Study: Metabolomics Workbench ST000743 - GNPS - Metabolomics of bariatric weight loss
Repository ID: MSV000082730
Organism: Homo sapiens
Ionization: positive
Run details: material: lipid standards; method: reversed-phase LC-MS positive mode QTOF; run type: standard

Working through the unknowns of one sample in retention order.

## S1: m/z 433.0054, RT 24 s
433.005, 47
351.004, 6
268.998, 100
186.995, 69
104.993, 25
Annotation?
Reads as salt cluster ion (C10H15O10Na6+). (p = 0.83)

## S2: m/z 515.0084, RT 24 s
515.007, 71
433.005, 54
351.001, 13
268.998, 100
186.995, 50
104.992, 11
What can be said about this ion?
Reads as salt cluster ion (C12H18O12Na7+). (p = 0.92)

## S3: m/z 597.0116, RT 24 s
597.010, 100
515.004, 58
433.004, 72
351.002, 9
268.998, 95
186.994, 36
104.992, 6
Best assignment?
Reads as salt cluster ion (C14H21O14Na8+). (p = 0.87)

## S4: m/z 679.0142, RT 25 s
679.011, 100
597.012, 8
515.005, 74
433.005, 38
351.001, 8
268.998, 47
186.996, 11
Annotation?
Reads as salt cluster ion (C16H24O16Na9+). (p = 0.87)

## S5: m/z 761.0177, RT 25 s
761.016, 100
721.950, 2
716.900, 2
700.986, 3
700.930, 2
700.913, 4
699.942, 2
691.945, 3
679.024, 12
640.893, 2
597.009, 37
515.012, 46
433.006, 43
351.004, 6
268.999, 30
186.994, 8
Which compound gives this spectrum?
Reads as salt cluster ion (C18H27O18Na10+). (p = 0.86)

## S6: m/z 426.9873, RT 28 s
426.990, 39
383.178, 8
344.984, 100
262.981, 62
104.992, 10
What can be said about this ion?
Likely inorganic or metal-containing ion. (p = 0.80)

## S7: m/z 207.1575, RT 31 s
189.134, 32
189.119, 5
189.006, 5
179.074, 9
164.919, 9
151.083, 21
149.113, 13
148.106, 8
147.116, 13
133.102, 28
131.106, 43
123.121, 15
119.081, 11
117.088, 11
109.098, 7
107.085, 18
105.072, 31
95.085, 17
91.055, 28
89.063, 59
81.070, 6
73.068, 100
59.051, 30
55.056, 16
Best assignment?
Ion formula probably C10H23O4+. This spectrum alone may not be enough to confirm it.

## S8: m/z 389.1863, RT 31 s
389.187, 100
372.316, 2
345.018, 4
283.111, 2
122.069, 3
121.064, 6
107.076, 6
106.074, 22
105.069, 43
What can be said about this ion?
C22H27O6+; most likely C22H26O6 as [M+H]+. No structure assigned. What was isolated is the M+2 isotope of that ion. (p = 0.74)

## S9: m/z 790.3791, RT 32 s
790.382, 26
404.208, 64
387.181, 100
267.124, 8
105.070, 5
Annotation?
C44H56NO12+; most likely C22H26O6 as [2M+NH4]+. No structure assigned. Another ion of the same compound would help confirm this. (p = 0.85).
Fragment ions: 105.070: C8H9+; 267.124: C14H19O5+; 387.181: C22H27O6+; 404.208: C22H30NO6+; 790.382: C44H56NO12+ precursor

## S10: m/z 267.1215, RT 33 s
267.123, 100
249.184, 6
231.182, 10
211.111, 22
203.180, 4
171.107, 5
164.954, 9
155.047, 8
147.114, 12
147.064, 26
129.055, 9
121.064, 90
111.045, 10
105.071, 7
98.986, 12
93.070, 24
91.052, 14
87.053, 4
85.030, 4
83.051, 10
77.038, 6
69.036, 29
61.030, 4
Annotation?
Ion formula probably C14H19O5+. A better scan would help confirm this. (p = 0.73).
Fragment ions: 77.038: C6H5+; 93.070: C7H9+; 105.071: C8H9+; 111.045: C6H7O2+; 121.064: C8H9O+; 129.055: C6H9O3+; 147.064: C6H11O4+; 267.123: C14H19O5+ precursor

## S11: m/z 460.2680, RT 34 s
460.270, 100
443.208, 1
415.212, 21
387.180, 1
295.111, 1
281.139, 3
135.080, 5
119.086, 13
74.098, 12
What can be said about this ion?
Ion formula probably C26H38NO6+. (p = 0.59).
Fragment ions: 74.098: C4H12N+; 119.086: C9H11+; 135.080: C9H11O+; 281.139: C15H21O5+; 387.180: C22H27O6+ loss of C4H11N; 415.212: C24H31O6+ loss of C2H7N; 460.270: C26H38NO6+ precursor

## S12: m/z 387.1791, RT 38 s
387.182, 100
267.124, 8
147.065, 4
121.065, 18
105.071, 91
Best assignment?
C22H27O6+; most likely C22H26O6 as [M+H]+. No structure assigned. (p = 0.90).
Fragment ions: 105.071: C8H9+; 121.065: C8H9O+; 147.065: C6H11O4+; 267.124: C14H19O5+; 387.182: C22H27O6+ precursor
Possible structures for C22H26O6 [M+H]+ (probability): Cc1ccc(C2OC3COC(c4ccc(C)cc4)OC3C(C(O)CO)O2)cc1: 0.51; Cc1ccc(C2OCC(C3OC(c4ccc(C)cc4)OC3C(O)CO)O2)cc1: 0.05; Cc1ccc(C2OCC(C(O)C(O)C3COC(c4ccc(C)cc4)O3)O2)cc1: 0.04; not listed: 0.40

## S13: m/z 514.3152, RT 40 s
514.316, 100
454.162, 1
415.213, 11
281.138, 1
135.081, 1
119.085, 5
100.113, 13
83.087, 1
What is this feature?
By mass alone: 119.085 C9H11+, 100.113 C6H14N+. Candidate ion formulas, none certain: C30H44NO6+ (84% of fragment height). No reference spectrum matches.

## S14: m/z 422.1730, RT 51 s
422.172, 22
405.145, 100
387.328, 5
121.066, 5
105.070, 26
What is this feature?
Precursor loses NH3 to 405.145. By mass alone: 105.070 C8H9+. Candidate ion formulas, none certain: C20H28N3O5S+ (57% of fragment height); C21H29NO6P+ (60% of fragment height). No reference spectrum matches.

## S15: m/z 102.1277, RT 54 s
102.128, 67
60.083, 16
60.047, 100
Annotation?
Ion formula probably C6H16N+.
